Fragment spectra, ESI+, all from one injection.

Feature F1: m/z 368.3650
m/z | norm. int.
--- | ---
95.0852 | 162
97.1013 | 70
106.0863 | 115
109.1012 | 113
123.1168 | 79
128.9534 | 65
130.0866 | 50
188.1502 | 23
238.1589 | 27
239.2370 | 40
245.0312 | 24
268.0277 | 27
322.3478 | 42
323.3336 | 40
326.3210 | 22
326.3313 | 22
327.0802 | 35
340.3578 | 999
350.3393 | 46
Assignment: By mass alone: 130.0866 C6H12NO2+, 123.1168 C9H15+, 109.1012 C8H13+, 106.0863 C4H12NO2+, 97.1013 C7H13+, 95.0852 C7H11+. Candidate ion formulas, none certain: C22H46N3O+ (53% of fragment height). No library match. Observed at 1796 s.

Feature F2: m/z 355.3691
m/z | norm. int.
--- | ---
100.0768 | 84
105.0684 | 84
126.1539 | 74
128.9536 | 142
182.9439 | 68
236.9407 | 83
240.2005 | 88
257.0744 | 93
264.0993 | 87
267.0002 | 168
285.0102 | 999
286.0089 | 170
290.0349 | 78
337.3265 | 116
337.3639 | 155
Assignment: Reads as siloxane background ion. A better scan would help confirm this. (p = 0.93). Observed at 1800 s.

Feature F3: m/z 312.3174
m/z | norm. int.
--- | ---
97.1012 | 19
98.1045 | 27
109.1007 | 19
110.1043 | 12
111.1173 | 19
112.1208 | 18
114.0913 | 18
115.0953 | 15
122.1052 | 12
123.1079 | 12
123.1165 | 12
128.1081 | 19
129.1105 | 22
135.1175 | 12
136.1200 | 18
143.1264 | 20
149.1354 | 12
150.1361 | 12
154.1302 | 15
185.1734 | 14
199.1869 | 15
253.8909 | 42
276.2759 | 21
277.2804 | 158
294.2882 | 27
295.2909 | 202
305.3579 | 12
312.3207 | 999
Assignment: Losses from the precursor: NH3 to 295.2909, H2O + NH3 to 277.2804. By mass alone: 111.1173 C8H15+, 109.1007 C8H13+, 97.1012 C7H13+. No confident formula. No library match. Observed at 1803 s.

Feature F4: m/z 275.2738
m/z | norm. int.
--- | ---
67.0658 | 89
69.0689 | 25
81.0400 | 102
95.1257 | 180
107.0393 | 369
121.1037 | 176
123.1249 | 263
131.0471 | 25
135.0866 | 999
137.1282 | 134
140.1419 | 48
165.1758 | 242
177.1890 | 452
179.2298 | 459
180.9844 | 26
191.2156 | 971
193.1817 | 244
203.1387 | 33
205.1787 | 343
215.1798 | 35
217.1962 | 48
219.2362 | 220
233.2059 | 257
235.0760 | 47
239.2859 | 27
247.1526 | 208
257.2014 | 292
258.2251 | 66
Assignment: Composition C20H35+; not identified further. A better scan would help confirm this. Much of the strong signal is not assigned to this ion. Observed at 1808 s.

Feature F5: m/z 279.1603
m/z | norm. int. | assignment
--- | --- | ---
106.1043 | 97 | 
149.0236 | 999 | C8H5O3+
275.0595 | 76 | 
Assignment: Best ion formula, uncertain: C16H23O4+. (p = 0.54). Observed at 1811 s.
Chance of each structure for C16H22O4 [M+H]+: Diisobutyl phthalate, CC(C)COC(=O)c1ccccc1C(=O)OCC(C)C (0.30); none of these (0.70)

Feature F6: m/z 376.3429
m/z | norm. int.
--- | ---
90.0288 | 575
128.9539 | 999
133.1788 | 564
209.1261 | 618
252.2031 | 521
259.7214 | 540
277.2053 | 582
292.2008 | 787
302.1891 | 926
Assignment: Best ion formula, uncertain: C21H46NO4+. Observed at 1819 s.

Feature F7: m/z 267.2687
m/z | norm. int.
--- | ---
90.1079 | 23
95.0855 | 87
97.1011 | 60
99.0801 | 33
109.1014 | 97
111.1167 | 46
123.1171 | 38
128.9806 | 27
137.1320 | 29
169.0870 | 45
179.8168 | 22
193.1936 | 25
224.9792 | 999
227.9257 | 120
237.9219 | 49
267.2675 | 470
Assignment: Best ion formula, uncertain: C18H35O+. Another ion of the same compound would help confirm this. Observed at 1841 s.

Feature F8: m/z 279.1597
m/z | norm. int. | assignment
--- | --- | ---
95.0855 | 259 | C7H11+
97.1009 | 169 | C7H13+
107.0861 | 63 | C8H11+
109.1010 | 246 | C8H13+
111.1165 | 98 | C8H15+
121.1017 | 133 | C9H13+
123.1165 | 122 | C9H15+
139.1135 | 78 | 
149.0236 | 999 | C8H5O3+
149.1319 | 152 | C11H17+
163.1475 | 120 | C12H19+
173.1319 | 71 | C13H17+
175.2066 | 74 | 
175.9986 | 65 | 
177.1674 | 123 | 
201.0455 | 83 | 
233.2216 | 113 | 
261.2589 | 436 | 
261.3102 | 71 | 
Assignment: Ion C16H23O4+, likely [M+H]+ of C16H22O4; structure open. Likely class: Benzene and substituted derivatives. (p = 0.86). Observed at 1882 s.

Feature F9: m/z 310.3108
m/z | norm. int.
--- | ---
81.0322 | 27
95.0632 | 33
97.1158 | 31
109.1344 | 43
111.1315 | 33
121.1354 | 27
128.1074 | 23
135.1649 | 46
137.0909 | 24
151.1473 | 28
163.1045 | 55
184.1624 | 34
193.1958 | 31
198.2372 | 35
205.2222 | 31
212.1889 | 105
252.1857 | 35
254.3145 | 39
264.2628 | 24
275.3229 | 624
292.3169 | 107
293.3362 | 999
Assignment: Best ion formula, uncertain: C20H40NO+. Much of the strong signal is not assigned to this ion. Observed at 1887 s.

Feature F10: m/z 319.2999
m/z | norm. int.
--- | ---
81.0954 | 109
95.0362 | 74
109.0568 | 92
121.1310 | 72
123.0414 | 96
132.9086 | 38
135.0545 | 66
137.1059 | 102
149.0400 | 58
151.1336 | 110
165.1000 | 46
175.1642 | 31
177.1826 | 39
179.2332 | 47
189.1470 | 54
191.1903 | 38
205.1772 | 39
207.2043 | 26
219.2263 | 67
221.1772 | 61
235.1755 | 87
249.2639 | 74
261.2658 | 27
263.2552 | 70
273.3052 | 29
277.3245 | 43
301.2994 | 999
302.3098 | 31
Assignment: Composition C22H39O+; not identified further. A better scan would help confirm this. Much of the strong signal is not assigned to this ion. Observed at 1898 s.

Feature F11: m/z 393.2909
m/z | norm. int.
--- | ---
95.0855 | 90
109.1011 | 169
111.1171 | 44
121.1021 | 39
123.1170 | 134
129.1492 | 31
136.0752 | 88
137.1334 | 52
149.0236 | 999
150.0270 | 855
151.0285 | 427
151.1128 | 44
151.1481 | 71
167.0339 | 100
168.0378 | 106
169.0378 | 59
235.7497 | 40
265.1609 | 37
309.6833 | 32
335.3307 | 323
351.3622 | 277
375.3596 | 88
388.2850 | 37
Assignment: By mass alone: 151.1481 C11H19+, 123.1170 C9H15+, 109.1011 C8H13+, 95.0855 C7H11+. No confident formula. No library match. Observed at 1916 s.

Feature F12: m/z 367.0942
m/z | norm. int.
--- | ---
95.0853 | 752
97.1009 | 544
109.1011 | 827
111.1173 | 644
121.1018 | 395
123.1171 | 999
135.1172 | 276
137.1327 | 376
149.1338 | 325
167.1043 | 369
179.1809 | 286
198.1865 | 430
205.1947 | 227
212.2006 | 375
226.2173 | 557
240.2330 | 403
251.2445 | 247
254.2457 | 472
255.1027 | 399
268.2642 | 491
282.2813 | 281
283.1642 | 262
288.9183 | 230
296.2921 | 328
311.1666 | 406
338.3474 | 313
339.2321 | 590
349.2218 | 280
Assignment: Best ion formula, uncertain: C19H20KO5+. Observed at 1937 s.

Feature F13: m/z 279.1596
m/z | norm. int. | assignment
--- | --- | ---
95.0860 | 75 | C7H11+
101.8897 | 52 | 
109.1017 | 76 | C8H13+
127.0969 | 55 | 
149.0237 | 999 | C8H5O3+
170.0508 | 61 | 
179.7982 | 63 | 
201.0480 | 98 | 
261.2186 | 67 | 
Assignment: [M+H]+ of C16H22O4; a weak lead is Dibutyl phthalate, CCCCOC(=O)c1ccccc1C(=O)OCCCC or something close to it. Likely class: Benzene and substituted derivatives. (p = 0.50). Observed at 1941 s.
Chance of each structure for C16H22O4 [M+H]+: Dibutyl phthalate, CCCCOC(=O)c1ccccc1C(=O)OCCCC (0.50); Diisobutyl phthalate, CC(C)COC(=O)c1ccccc1C(=O)OCC(C)C (0.07); MEHP, CCCCC(CC)COC(=O)c1ccccc1C(=O)O (0.05); none of these (0.38)

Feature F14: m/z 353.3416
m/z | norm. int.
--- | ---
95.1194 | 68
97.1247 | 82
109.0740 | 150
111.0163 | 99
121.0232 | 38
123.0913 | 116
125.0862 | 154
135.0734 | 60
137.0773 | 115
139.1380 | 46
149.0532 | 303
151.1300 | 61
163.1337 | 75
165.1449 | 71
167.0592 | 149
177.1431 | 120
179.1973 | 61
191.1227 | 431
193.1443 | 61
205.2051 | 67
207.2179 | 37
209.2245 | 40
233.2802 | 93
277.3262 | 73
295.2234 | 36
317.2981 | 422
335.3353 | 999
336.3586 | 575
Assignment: Composition C23H45O2+; not identified further. A better scan would help confirm this. Much of the strong signal is not assigned to this ion. Observed at 1972 s.

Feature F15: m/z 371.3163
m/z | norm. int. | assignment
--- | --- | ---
93.9764 | 38 | 
101.0597 | 473 | C5H9O2+
102.0628 | 88 | 
103.8721 | 36 | 
111.0442 | 941 | C6H7O2+
112.0474 | 369 | 
115.0270 | 39 | 
118.9480 | 38 | 
129.0549 | 999 | C6H9O3+
130.0582 | 398 | 
140.1001 | 47 | 
147.0652 | 162 | C6H11O4+
148.0687 | 61 | 
185.8615 | 51 | 
199.1414 | 47 | 
205.2096 | 37 | 
245.9628 | 45 | 
283.2628 | 199 | C18H35O2+
Assignment: Tentatively Di(2-ethylhexyl) adipate, CCCCC(CC)COC(=O)CCCCC(=O)OCC(CC)CCCC (C22H42O4, [M+H]+). Likely class: Fatty Acyls. (p = 0.61). Observed at 1976 s.
Chance of each structure for C22H42O4 [M+H]+: Di(2-ethylhexyl) adipate, CCCCC(CC)COC(=O)CCCCC(=O)OCC(CC)CCCC (0.61); Dioctyl adipate, CCCCCCCCOC(=O)CCCCC(=O)OCCCCCCCC (0.08); none of these (0.31)

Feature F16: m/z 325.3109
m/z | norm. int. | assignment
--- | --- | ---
93.0698 | 14 | 
95.0854 | 101 | C7H11+
97.0647 | 25 | C6H9O+
97.1011 | 73 | C7H13+
107.0857 | 23 | C8H11+
109.1012 | 79 | C8H13+
111.0808 | 22 | C7H11O+
111.1168 | 45 | C8H15+
114.0909 | 14 | 
121.1013 | 52 | C9H13+
123.1172 | 58 | C9H15+
125.0960 | 25 | C8H13O+
135.1170 | 70 | C10H15+
137.1326 | 29 | C10H17+
139.1121 | 24 | C9H15O+
149.1327 | 51 | C11H17+
151.1490 | 16 | C11H19+
153.1279 | 14 | 
163.1486 | 28 | C12H19+
177.1643 | 16 | C13H21+
191.1805 | 13 | 
233.2275 | 12 | 
265.9891 | 24 | 
289.2890 | 78 | C21H37+
290.2930 | 25 | 
307.2998 | 352 | C21H39O+
308.3022 | 31 | 
325.3095 | 999 | precursor
Assignment: Ion C21H41O2+, likely [M+H]+ of C21H40O2; structure open. (p = 0.93). Observed at 1993 s.

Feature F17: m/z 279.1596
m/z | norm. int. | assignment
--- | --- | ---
125.1150 | 57 | 
125.8960 | 67 | 
149.0235 | 999 | C8H5O3+
196.8851 | 54 | 
268.7310 | 56 | 
Assignment: Ion C16H23O4+, likely [M+H]+ of C16H22O4; structure open. (p = 0.78). Observed at 2004 s.
Chance of each structure for C16H22O4 [M+H]+: Dibutyl phthalate, CCCCOC(=O)c1ccccc1C(=O)OCCCC (0.30); Diisobutyl phthalate, CC(C)COC(=O)c1ccccc1C(=O)OCC(C)C (0.08); Octyl hydrogen phthalate, CCCCCCCCOC(=O)c1ccccc1C(=O)O (0.07); none of these (0.55)

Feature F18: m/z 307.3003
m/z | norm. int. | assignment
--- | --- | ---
95.0853 | 66 | C7H11+
97.1007 | 39 | C7H13+
105.0829 | 20 | 
107.0856 | 37 | C8H11+
109.1016 | 70 | C8H13+
111.0801 | 42 | C7H11O+
111.1168 | 48 | C8H15+
114.1330 | 21 | 
121.1017 | 33 | C9H13+
123.1173 | 62 | C9H15+
125.0962 | 58 | C8H13O+
137.1325 | 35 | C10H17+
139.1124 | 80 | C9H15O+
149.1334 | 46 | C11H17+
163.1484 | 45 | C12H19+
164.9224 | 45 | 
181.1614 | 25 | 
203.7689 | 17 | 
218.1799 | 20 | 
226.8847 | 42 | 
251.0469 | 20 | 
254.2273 | 18 | 
289.2907 | 101 | 
307.2985 | 999 | precursor
Assignment: Composition C21H39O+; not identified further. (p = 0.99). Observed at 2018 s.
Chance of each structure for C21H38O [M+H]+: 2-ethyl-3-[(2Z,5Z)-heptadeca-2,5-dienyl]oxirane, CCCCCCCCCCCC=CCC=CCC1OC1CC (0.07); 14-methylicos-4-en-1-yn-3-ol, C#CC(O)C=CCCCCCCCCC(C)CCCCCC (0.05); 2-[(Z)-pent-2-enyl]-3-[(Z)-tetradec-2-enyl]oxirane, CCC=CCC1OC1CC=CCCCCCCCCCCC (0.05); henicosa-6,8-dien-11-one, CCCCCC=CC=CCC(=O)CCCCCCCCCC (0.04); 14-methylicos-3-en-1-yn-5-ol, C#CC=CC(O)CCCCCCCCC(C)CCCCCC (0.04); none of these (0.75)

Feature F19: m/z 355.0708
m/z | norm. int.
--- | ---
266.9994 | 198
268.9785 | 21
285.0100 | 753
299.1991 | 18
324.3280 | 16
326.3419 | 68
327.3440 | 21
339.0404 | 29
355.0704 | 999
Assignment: Reads as siloxane background ion. (p = 0.95). Observed at 2027 s.

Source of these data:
Species: Homo sapiens
Acquired on: LTQ Orbitrap Velos
Preparation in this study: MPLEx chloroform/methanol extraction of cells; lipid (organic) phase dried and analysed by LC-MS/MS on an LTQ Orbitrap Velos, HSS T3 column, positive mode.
Time: 48 h
Method: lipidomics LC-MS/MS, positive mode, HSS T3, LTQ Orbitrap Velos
Treatment: icMERS-CoV infection
Material: primary lung fibroblasts
Data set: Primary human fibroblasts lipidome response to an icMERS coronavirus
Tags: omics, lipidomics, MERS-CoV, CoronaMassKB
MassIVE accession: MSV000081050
